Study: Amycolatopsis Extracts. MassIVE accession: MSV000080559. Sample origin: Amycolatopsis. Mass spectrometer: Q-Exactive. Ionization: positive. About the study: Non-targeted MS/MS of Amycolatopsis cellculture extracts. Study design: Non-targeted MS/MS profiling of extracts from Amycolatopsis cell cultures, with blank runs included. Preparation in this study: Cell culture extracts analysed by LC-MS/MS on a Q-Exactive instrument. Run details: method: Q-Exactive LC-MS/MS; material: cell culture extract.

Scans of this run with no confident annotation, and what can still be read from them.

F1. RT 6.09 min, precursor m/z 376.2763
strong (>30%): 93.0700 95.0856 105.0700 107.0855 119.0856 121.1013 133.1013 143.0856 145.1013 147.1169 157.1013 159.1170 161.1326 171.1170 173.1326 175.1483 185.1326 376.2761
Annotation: Fragments with one fitting formula: 171.1170 C13H15+, 157.1013 C12H13+, 145.1013 C11H13+, 119.0856 C9H11+, 105.0700 C8H9+. Formula candidates: C25H34N3+ (100% of fragment height). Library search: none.

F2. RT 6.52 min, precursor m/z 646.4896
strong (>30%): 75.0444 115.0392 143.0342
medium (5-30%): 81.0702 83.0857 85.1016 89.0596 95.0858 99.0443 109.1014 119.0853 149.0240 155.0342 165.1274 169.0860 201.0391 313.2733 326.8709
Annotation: Ion formula probably C35H68NO9+.
Possible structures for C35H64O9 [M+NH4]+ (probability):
  CCCCCCCCCCCCC(O)C(O)CCC(O)C1CCC(CCCC(O)C(O)CCC(O)CC2=CC(C)OC2=O)O1 14%
  CCCCCCCCCCCCC(O)C(O)CCC(O)C1CCC(CC(O)CC(O)CCCC(O)CC2=CC(C)OC2=O)O1 3%
  something else 83%

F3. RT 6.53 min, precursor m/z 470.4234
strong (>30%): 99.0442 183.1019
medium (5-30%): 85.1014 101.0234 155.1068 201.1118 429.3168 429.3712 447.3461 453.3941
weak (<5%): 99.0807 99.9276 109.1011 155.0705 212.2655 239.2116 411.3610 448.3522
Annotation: Fragments with one fitting formula: 101.0234 C4H5O3+, 85.1014 C6H13+. No formula scored well. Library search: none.
